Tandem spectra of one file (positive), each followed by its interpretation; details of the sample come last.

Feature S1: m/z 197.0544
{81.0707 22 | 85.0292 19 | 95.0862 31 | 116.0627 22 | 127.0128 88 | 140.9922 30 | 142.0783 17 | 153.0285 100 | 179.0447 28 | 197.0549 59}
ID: Mass differences fit H2O to 179.0447, C4H8 to 140.9922. Fragments with one fitting formula: 85.0292 C4H5O2+. Retention time: 0.8 min.

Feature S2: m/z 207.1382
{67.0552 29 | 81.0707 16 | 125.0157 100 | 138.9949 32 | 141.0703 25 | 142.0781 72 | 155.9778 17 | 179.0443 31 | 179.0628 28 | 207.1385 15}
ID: Ion formula probably C13H19O2+. The call may need more than this one scan. Retention time: 0.9 min.

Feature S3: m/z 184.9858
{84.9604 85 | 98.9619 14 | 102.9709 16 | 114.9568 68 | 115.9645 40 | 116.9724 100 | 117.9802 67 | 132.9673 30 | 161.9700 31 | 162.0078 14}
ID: Likely inorganic or metal-containing ion. (p = 0.80). Retention time: 0.9 min.

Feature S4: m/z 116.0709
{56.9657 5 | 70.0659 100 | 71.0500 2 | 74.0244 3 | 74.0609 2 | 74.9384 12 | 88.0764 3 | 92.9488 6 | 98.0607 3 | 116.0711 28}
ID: Likely Proline, O=C(O)C1CCCN1 (C5H9NO2, [M+H]+). (p = 0.78). Retention time: 0.9 min.
Structure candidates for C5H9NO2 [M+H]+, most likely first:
Proline, O=C(O)C1CCCN1 (0.78)
2-(prop-1-enylamino)acetic acid, CC=CNCC(=O)O (0.03)
none of these (0.19)
Fragment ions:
m/z 70.0659 C4H8N+ pyrrolinium (proline/pyrrolidine immonium)
m/z 116.0711 C5H10NO2+ (precursor)

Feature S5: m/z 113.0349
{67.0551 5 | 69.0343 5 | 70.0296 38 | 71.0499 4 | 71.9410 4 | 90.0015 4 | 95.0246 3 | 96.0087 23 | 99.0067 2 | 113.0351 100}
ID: Likely Uracil, O=c1cc[nH]c(=O)[nH]1 (C4H4N2O2, [M+H]+). Likely class: Diazines. (p = 0.78). Retention time: 0.9 min.
Structure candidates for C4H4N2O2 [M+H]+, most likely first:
Uracil, O=c1cc[nH]c(=O)[nH]1 (0.78)
none of these (0.22)
Fragment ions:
m/z 70.0296 C3H4NO+ (HNCO lost)
m/z 95.0246 C4H3N2O+ (H2O lost)
m/z 96.0087 C4H2NO2+ (NH3 lost)
m/z 113.0351 C4H5N2O2+ (precursor)

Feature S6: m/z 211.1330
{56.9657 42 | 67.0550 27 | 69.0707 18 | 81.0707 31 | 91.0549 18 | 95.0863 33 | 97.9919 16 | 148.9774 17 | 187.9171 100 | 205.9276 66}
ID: Fragments with one fitting formula: 95.0863 C7H11+, 91.0549 C7H7+, 81.0707 C6H9+, 69.0707 C5H9+, 67.0550 C5H7+. Retention time: 0.9 min.

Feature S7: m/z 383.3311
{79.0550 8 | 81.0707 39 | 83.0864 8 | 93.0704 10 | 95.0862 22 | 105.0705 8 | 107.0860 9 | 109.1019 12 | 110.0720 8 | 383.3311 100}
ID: Fragments with one fitting formula: 110.0720 C5H8N3+, 109.1019 C8H13+, 107.0860 C8H11+, 105.0705 C8H9+, 95.0862 C7H11+, 93.0704 C7H9+, 83.0864 C6H11+, 81.0707 C6H9+, 79.0550 C6H7+. Retention time: 0.7 min.

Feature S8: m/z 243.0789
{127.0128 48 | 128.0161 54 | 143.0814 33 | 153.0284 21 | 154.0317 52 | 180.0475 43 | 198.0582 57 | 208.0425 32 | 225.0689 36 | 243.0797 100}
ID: Reads as iron adduct ion (FeC9H19N2O2+). (p = 0.82). Retention time: 0.9 min.

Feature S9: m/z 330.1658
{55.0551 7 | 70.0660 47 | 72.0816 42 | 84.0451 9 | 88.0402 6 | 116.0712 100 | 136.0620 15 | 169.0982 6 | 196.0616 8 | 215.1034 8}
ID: [M+H]+ of C14H23N3O6; probably Val-Asp-Pro, CC(C)C(N)C(=O)NC(CC(=O)O)C(=O)N1CCCC1C(=O)O or a near isomer. (p = 0.77). Retention time: 0.7 min.
Structure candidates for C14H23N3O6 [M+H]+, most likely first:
Val-Asp-Pro, CC(C)C(N)C(=O)NC(CC(=O)O)C(=O)N1CCCC1C(=O)O (0.77)
none of these (0.23)
Fragment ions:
m/z 55.0551 C4H7+
m/z 70.0660 C4H8N+
m/z 72.0816 C4H10N+
m/z 84.0451 C4H6NO+
m/z 88.0402 C3H6NO2+
m/z 116.0712 C5H10NO2+
m/z 136.0620 C4H10NO4+
m/z 169.0982 C8H13N2O2+
m/z 196.0616 C9H10NO4+
m/z 215.1034 C9H15N2O4+

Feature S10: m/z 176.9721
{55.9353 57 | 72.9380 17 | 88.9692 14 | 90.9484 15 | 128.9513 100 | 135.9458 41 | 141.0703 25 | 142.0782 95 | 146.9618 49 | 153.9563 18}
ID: Likely inorganic or metal-containing ion. (p = 0.80). Retention time: 0.8 min.

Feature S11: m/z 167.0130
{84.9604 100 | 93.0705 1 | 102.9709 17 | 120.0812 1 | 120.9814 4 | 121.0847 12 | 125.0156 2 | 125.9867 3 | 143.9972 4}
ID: Likely inorganic or metal-containing ion. (p = 0.80). Retention time: 0.9 min.

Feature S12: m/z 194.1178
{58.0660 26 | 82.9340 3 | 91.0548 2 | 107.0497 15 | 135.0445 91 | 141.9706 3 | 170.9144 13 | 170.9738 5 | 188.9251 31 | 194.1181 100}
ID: Tentatively (4-carboxyphenyl)methyl-trimethylazanium, C[N+](C)(C)Cc1ccc(C(=O)O)cc1 or a related isomer (C11H16NO2, [M]+). (p = 0.51). Retention time: 0.9 min.
Structure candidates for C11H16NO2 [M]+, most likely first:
(4-carboxyphenyl)methyl-trimethylazanium, C[N+](C)(C)Cc1ccc(C(=O)O)cc1 (0.45)
(3-carboxyphenyl)methyl-trimethylazanium, C[N+](C)(C)Cc1cccc(C(=O)O)c1 (0.03)
none of these (0.52)
Fragment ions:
m/z 58.0660 C3H8N+
m/z 107.0497 C7H7O+ (C4H9NO lost)
m/z 135.0445 C8H7O2+ (C3H9N lost)
m/z 194.1181 C11H16NO2+ (precursor)

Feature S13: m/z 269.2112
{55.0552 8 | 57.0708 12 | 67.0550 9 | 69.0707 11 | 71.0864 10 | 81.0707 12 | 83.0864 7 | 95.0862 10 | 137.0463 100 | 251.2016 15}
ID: Composition C16H29O3+; not identified further. Much of the strong signal is not assigned to this ion. Retention time: 0.7 min.

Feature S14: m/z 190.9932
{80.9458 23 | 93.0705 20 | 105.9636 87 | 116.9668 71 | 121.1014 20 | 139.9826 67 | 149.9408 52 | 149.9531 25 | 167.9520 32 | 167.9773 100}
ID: Likely inorganic or metal-containing ion. (p = 0.80). Retention time: 0.7 min.

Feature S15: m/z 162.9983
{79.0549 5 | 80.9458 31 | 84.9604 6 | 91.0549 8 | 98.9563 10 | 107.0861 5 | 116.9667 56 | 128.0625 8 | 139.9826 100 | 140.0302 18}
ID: Likely inorganic or metal-containing ion. A better scan would help confirm this. (p = 0.78). Retention time: 0.8 min.

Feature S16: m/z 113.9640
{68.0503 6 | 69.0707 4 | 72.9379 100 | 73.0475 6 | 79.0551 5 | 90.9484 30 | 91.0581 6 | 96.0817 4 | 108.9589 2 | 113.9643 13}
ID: Reads as iron adduct ion (FeC2H4NO+). (p = 0.97). Retention time: 0.8 min.

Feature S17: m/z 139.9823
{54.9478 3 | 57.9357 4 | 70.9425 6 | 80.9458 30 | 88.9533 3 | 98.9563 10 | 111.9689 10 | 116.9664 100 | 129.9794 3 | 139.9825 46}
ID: Likely inorganic or metal-containing ion. (p = 0.80). Retention time: 0.7 min.

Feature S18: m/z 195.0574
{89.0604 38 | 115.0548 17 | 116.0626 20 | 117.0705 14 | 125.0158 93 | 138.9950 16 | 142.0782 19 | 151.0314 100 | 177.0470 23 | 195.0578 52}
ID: Ion formula probably C11H12ClO+. May be an in-source fragment. (p = 0.68). Retention time: 0.8 min.
Fragment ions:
m/z 115.0548 C9H7+ (C2H5ClO lost)
m/z 116.0626 C9H8+•
m/z 117.0705 C9H9+ (C2H3ClO lost)
m/z 125.0158 C7H6Cl+ (C4H6O lost)
m/z 138.9950 C7H4ClO+ (C4H8 lost)
m/z 142.0782 C11H10+•
m/z 151.0314 C9H8Cl+ (C2H4O lost)
m/z 177.0470 C11H10Cl+ (H2O lost)
m/z 195.0578 C11H12ClO+ (precursor)

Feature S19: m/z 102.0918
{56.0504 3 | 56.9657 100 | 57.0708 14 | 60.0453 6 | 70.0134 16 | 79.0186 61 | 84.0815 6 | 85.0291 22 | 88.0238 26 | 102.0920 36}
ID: Ion formula probably C5H12NO+. A better scan would help confirm this. Much of the strong signal is not assigned to this ion. Retention time: 0.9 min.

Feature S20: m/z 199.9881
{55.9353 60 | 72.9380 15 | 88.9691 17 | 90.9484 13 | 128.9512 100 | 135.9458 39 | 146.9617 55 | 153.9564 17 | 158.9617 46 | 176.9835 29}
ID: Likely inorganic or metal-containing ion. (p = 0.80). Retention time: 0.7 min.

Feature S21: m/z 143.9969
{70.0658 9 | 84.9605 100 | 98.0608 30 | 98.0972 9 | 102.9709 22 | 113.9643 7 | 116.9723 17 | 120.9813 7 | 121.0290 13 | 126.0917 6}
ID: Reads as calcium adduct ion (CaC4H5N2Na+). A better scan would help confirm this. (p = 0.78). Retention time: 0.8 min.

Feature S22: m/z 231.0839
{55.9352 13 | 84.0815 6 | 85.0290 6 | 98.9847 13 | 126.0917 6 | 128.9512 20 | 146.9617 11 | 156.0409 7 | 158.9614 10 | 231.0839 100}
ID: Likely inorganic or metal-containing ion. A better scan would help confirm this. (p = 0.78). Retention time: 0.7 min.

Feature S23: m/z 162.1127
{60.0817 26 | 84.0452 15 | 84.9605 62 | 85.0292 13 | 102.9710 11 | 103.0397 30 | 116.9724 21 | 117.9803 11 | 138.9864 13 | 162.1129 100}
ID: Composition C7H16NO3+; not identified further. Retention time: 0.8 min.

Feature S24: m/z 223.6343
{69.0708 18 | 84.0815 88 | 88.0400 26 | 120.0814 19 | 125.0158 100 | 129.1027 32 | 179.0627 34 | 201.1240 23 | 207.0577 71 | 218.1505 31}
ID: No confident match or formula. Retention time: 0.8 min.

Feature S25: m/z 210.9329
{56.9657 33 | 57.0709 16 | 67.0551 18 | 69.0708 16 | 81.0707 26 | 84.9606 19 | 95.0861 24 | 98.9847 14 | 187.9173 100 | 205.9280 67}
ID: Reads as iron adduct ion (FeC7H2NO2Na+). A better scan would help confirm this. (p = 0.88). Retention time: 0.8 min.

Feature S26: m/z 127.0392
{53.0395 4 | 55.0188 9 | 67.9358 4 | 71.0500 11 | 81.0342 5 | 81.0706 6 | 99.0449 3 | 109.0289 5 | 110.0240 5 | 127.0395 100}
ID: Mass differences fit H2O to 109.0289, CO to 99.0449, CH2O2 to 81.0342, C2H2O3 to 53.0395. Fragments with one fitting formula: 109.0289 C6H5O2+, 99.0449 C5H7O2+, 81.0342 C5H5O+, 71.0500 C4H7O+, 55.0188 C3H3O+, 53.0395 C4H5+. Retention time: 0.7 min.

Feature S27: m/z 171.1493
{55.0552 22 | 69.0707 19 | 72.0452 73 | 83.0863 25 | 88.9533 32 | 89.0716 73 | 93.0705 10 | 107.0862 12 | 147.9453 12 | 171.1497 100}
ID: [M+H]+ of C9H18N2O; best candidate, uncertain: 3-Cyclohexyl-1,1-dimethylurea, CN(C)C(=O)NC1CCCCC1. A better scan would help confirm this. (p = 0.51). Retention time: 1.0 min.
Structure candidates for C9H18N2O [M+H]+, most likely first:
3-Cyclohexyl-1,1-dimethylurea, CN(C)C(=O)NC1CCCCC1 (0.51)
none of these (0.49)
Fragment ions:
m/z 55.0552 C4H7+
m/z 69.0707 C5H9+
m/z 72.0452 C3H6NO+ (C6H13N lost)
m/z 83.0863 C6H11+ (C3H8N2O lost)
m/z 89.0716 C3H9N2O+ (C6H10 lost)
m/z 93.0705 C7H9+ (C2H10N2O lost)
m/z 107.0862 C8H11+ (CH8N2O lost)
m/z 171.1497 C9H19N2O+ (precursor)

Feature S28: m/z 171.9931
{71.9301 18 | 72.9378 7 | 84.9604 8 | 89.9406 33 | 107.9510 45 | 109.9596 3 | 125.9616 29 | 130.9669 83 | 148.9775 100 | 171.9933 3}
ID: Likely inorganic or metal-containing ion. (p = 0.80). Retention time: 0.8 min.

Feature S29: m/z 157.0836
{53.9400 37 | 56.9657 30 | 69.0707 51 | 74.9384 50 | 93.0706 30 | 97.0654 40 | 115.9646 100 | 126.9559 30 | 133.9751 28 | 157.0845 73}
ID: Composition C6H14NaO3+; not identified further. This ion alone may not settle the call. Much of the strong signal is not assigned to this ion. Retention time: 0.9 min.

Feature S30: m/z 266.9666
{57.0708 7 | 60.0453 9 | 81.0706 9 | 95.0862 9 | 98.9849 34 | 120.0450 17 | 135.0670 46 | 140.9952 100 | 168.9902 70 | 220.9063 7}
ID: Tentatively 2,3-Bisphosphoglyceric acid, O=C(O)C(COP(=O)(O)O)OP(=O)(O)O or a related isomer (C3H8O10P2, [M+H]+). (p = 0.64). Retention time: 0.8 min.
Structure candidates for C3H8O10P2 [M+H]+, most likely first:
2,3-Bisphosphoglyceric acid, O=C(O)C(COP(=O)(O)O)OP(=O)(O)O (0.42)
1,3-Bisphosphoglyceric acid, O=C(OP(=O)(O)O)C(O)COP(=O)(O)O (0.33)
phosphono 3-hydroxy-2-phosphonooxypropanoate, O=C(OP(=O)(O)O)C(CO)OP(=O)(O)O (0.08)
(1,2-dihydroxy-3-oxo-3-phosphonooxypropyl)phosphonic acid, O=C(OP(=O)(O)O)C(O)C(O)P(=O)(O)O (0.06)
none of these (0.11)
Fragment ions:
m/z 98.9849 H4O4P+
m/z 140.9952 C2H6O5P+
m/z 168.9902 C3H6O6P+ (H3PO4 lost)

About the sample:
Sample origin: Mus musculus
Acquired on: Q Exactive Plus
Preparation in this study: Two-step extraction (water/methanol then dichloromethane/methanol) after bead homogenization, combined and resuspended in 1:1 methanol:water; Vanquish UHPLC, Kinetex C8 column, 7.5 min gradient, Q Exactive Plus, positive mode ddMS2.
Material: lung tissue
Method: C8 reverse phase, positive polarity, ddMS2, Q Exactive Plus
Health: healthy
Latitude and longitude as deposited: 35.19 N, 97.44 W
Treatment: uninfected control
Extract: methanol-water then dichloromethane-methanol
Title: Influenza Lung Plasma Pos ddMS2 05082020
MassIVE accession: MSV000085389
